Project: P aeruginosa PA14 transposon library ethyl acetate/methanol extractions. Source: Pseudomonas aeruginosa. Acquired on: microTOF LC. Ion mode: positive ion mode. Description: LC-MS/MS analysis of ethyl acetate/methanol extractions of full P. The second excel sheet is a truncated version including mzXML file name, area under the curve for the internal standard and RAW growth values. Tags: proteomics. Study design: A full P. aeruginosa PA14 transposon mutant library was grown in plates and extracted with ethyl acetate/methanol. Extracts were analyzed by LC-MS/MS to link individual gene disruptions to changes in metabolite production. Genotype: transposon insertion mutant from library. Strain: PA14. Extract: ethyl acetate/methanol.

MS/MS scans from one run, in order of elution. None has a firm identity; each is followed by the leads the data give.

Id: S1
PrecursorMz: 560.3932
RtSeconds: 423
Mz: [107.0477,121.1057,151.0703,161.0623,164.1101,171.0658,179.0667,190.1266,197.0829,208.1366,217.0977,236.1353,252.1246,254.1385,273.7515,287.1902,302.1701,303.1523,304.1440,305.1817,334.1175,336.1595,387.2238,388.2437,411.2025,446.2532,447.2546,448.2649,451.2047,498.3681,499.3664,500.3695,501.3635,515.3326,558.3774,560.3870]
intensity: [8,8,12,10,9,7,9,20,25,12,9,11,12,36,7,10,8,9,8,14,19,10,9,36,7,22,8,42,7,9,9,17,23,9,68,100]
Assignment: C31H55NNaO6+; most likely C31H55NO6 as [M+Na]+. No structure assigned. A better scan would help confirm this. Confidence 0.73.
Peak formulas, by exact mass: 560.3870 = C31H55NNaO6+ (precursor); 515.3326 = C29H48NaO6+ (C2H7N lost); 500.3695 = C29H51NNaO4+ (C2H4O2 lost); 448.2649 = C23H39NNaO6+ (C8H16 lost); 446.2532 = C23H37NNaO6+ (C8H18 lost); 388.2437 = C21H35NNaO4+ (C10H20O2 lost); 252.1246 = C13H18NO4+; 179.0667 = C8H12NaO3+; 171.0658 = C8H11O4+

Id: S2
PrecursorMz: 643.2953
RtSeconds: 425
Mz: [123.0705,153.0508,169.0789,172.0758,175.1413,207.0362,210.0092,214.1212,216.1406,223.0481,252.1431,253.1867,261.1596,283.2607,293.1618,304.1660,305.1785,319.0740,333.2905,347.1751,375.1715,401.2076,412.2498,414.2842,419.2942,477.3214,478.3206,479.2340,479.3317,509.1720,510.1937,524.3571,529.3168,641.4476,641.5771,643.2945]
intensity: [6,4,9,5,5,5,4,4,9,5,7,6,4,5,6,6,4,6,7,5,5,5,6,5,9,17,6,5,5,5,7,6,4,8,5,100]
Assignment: Tentative composition C33H50NaO7P2+. Another ion of the same compound would help confirm this. Confidence 0.69.
Peak formulas, by exact mass: 643.2945 = C33H50NaO7P2+ (precursor); 283.2607 = C18H35O2+; 153.0508 = C6H10NaO3+

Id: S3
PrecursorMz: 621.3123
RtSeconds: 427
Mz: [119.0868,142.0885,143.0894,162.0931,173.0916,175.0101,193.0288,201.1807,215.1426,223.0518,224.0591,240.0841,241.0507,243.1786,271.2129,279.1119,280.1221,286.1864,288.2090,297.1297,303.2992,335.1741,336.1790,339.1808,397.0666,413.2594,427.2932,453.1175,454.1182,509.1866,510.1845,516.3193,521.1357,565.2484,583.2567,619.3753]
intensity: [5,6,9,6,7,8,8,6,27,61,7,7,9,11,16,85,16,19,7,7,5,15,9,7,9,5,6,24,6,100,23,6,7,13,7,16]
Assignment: C33H51O7P2+; most likely C33H50O7P2 as [M+H]+. No structure assigned. A better scan would help confirm this. Confidence 0.83.
Ranked candidates for C33H50O7P2 [M+H]+: 0.11 CC(C)(C)c1ccc(OP2OCC3(CO2)COP(=O)(Oc2ccc(C(C)(C)C)cc2C(C)(C)C)OC3)c(C(C)(C)C)c1; 0.89 other
Peak formulas, by exact mass: 565.2484 = C29H43O7P2+ (C4H8 lost); 509.1866 = C25H35O7P2+ (C8H16 lost); 453.1175 = C21H27O7P2+ (C12H24 lost); 241.0507 = C14H9O4+; 215.1426 = C15H19O+; 119.0868 = C9H11+

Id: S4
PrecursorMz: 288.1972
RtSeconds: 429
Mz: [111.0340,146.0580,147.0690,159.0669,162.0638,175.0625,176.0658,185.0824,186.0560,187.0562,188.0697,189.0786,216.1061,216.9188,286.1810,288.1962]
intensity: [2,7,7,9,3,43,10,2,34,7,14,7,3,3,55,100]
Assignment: Likely calcium adduct ion: CaC17H30N+. Confidence 0.56.

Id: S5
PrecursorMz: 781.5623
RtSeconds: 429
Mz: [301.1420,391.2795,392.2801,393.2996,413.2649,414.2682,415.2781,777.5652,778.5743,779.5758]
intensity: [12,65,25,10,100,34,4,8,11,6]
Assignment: Tentative composition C48H77O8+. Another ion of the same compound would help confirm this. Confidence 0.65.
Peak formulas, by exact mass: 413.2649 = C26H37O4+; 393.2996 = C24H41O4+; 301.1420 = C18H21O4+

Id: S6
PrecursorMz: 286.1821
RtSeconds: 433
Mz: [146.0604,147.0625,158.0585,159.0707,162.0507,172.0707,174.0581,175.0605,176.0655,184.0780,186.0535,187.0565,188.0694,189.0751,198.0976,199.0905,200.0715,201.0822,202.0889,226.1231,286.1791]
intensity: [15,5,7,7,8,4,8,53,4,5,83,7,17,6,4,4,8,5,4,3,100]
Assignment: Likely calcium adduct ion: CaC15H29NNa+. Confidence 0.79.

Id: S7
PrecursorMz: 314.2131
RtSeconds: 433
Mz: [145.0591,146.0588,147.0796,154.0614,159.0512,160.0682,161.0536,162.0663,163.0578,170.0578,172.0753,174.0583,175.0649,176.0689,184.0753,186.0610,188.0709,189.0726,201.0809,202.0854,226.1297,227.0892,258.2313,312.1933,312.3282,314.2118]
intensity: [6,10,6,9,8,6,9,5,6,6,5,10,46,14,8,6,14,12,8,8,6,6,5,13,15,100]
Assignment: C20H28NO2+; most likely C20H27NO2 as [M+H]+. No structure assigned.

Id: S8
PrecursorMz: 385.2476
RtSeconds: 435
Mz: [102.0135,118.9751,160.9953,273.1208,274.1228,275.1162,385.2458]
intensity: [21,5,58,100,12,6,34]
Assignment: C19H37N4S2+; most likely C19H36N4S2 as [M+H]+. No structure assigned. Confidence 0.83.
Ranked candidates for C19H36N4S2 [M+H]+: 0.23 4,6-bis(octylsulfanyl)-1,3,5-triazin-2-amine, CCCCCCCCSc1nc(N)nc(SCCCCCCCC)n1; 0.09 6-(dioctylamino)-1H-1,3,5-triazine-2,4-dithione, CCCCCCCCN(CCCCCCCC)c1nc(=S)[nH]c(=S)[nH]1; 0.07 CCCCC(CC)CSc1nc(N)nc(SCC(CC)CCCC)n1 (in silico); 0.03 6-[bis(2-ethylhexyl)amino]-1H-1,3,5-triazine-2,4-dithione, CCCCC(CC)CN(CC(CC)CCCC)c1nc(=S)[nH]c(=S)[nH]1; 0.58 other
Peak formulas, by exact mass: 385.2458 = C19H37N4S2+ (precursor); 273.1208 = C11H21N4S2+ (C8H16 lost); 118.9751 = C2H3N2S2+

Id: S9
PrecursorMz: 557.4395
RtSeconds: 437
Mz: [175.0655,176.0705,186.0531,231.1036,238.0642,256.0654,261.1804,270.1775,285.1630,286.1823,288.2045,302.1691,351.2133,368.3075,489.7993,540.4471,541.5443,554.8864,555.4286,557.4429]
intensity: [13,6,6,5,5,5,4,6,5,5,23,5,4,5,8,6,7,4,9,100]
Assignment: Tentative composition C30H62NaO7+. Another ion of the same compound would help confirm this.

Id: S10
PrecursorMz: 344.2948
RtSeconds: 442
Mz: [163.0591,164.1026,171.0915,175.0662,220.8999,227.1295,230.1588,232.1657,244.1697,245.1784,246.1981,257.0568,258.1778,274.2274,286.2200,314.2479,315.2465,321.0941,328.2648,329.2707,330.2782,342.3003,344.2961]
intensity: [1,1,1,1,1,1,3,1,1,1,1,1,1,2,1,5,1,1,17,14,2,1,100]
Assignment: Tentative composition C23H38NO+. A better scan would help confirm this. Confidence 0.72.
Peak formulas, by exact mass: 344.2961 = C23H38NO+ (precursor); 330.2782 = C22H36NO+ (CH2 lost); 328.2648 = C22H34NO+ (CH4 lost); 314.2479 = C21H32NO+ (C2H6 lost); 244.1697 = C16H22NO+ (C7H16 lost)

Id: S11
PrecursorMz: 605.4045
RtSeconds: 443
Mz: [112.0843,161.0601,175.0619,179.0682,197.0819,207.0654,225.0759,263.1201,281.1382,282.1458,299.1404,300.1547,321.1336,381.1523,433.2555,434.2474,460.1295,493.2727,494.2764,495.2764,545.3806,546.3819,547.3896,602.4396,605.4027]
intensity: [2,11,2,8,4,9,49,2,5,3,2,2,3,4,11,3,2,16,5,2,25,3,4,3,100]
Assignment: Tentative composition C33H58NaO8+. Confidence 0.67.
Peak formulas, by exact mass: 605.4027 = C33H58NaO8+ (precursor); 545.3806 = C31H54NaO6+ (C2H4O2 lost); 493.2727 = C25H42NaO8+ (C8H16 lost); 433.2555 = C23H38NaO6+ (C10H20O2 lost); 381.1523 = C17H26NaO8+; 207.0654 = C11H11O4+; 197.0819 = C10H13O4+; 175.0619 = C7H11O5+; 161.0601 = C10H9O2+

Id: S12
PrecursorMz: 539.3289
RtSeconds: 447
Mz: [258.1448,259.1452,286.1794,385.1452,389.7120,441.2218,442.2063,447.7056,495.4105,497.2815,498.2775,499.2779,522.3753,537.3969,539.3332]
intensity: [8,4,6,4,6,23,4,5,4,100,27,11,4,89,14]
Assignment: Tentative composition C31H49NaO4P+. Another ion of the same compound would help confirm this.

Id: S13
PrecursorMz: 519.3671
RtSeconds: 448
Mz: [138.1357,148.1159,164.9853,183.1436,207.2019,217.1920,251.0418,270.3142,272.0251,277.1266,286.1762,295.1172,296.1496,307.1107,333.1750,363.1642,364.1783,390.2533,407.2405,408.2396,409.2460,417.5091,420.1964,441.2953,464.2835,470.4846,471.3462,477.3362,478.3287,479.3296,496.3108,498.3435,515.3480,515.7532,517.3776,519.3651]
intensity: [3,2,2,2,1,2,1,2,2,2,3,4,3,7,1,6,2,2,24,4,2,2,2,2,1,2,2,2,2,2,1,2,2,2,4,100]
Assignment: C29H52NaO6+; most likely C29H52O6 as [M+Na]+. No structure assigned. A better scan would help confirm this. Confidence 0.72.
Peak formulas, by exact mass: 519.3651 = C29H52NaO6+ (precursor); 479.3296 = C26H48NaO6+ (C3H4 lost); 471.3462 = C28H48NaO4+ (CH4O2 lost); 407.2405 = C21H36NaO6+ (C8H16 lost); 295.1172 = C13H20NaO6+

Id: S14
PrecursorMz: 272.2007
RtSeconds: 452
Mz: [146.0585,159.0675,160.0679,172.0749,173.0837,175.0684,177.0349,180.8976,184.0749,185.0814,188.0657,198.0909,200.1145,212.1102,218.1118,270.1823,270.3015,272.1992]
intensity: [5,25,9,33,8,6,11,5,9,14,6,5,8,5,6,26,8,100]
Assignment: C18H26NO+; most likely C18H25NO as [M+H]+. No structure assigned.

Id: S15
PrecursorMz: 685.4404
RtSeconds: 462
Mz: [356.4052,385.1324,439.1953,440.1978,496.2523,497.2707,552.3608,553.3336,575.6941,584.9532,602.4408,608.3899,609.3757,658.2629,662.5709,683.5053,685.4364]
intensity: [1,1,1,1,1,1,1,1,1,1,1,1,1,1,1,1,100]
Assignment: Composition C42H63NaO4P+; not identified further. Another ion of the same compound would help confirm this.

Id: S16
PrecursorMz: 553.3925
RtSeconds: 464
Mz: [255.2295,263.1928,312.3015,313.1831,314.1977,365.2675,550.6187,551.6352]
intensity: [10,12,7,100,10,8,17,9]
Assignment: Likely CCCCCCCCCCCCOC(=O)CCSCCC(=O)OCCCCCCC(O)CCCCC or a close isomer (C30H58O5S, [M+Na]+). Another ion of the same compound would help confirm this. Confidence 0.83.
Peak formulas, by exact mass: 365.2675 = C20H38NaO4+ (C10H20OS lost); 255.2295 = C16H31O2+
